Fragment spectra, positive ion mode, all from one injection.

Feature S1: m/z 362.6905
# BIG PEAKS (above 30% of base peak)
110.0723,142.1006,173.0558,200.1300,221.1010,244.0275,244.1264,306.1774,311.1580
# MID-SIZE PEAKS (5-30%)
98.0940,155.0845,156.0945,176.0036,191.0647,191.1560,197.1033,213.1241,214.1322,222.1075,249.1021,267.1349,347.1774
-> No confident match or formula. RT 1.1 min.

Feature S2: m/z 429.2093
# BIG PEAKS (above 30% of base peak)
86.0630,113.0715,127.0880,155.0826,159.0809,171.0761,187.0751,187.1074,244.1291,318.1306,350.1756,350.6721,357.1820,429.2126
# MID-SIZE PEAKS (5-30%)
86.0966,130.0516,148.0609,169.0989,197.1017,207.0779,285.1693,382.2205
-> Small ions: 127.0880 C6H11N2O+, 113.0715 C5H9N2O+, 86.0966 C5H12N+. Possible markers: 86.0966 (leucine or isoleucine immonium). RT 1.0 min.

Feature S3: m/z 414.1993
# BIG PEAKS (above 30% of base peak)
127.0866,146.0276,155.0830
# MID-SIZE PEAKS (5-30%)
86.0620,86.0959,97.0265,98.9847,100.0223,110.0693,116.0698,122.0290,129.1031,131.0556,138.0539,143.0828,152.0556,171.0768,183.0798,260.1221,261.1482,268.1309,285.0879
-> Ion C17H28N5O7+, likely [M+H]+ of C17H27N5O7; structure open. Class: Polypeptides. This scan alone may not settle the call. Confidence 0.90. RT 1.0 min.
Assigned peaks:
m/z 285.0879 C15H13N2O4+
m/z 268.1309 C12H18N3O4+
m/z 260.1221 C5H18N5O7+
m/z 171.0768 C7H11N2O3+
m/z 155.0830 C7H11N2O2+
m/z 152.0556 C4H10NO5+
m/z 143.0828 C6H11N2O2+
m/z 129.1031 C6H13N2O+
m/z 127.0866 C6H11N2O+
m/z 86.0959 C5H12N+
Structure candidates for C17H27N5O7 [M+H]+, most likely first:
11% CC(NC(=O)CNC(=O)C1CC(O)CN1C(=O)C1CCCN1C(=O)CN)C(=O)O (in silico)
89% none of these

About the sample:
Sample origin: Bacteroides eggerthii
MS platform: maXis
This injection: strain: Bacteroides eggerthii 1_2_48FAA; extract: methanol; material: bacterial culture; method: polar C18 reverse phase, positive ESI, maXis Q-ToF; medium: fecal culture medium with bile salts; time: 72 h anaerobic incubation
Title: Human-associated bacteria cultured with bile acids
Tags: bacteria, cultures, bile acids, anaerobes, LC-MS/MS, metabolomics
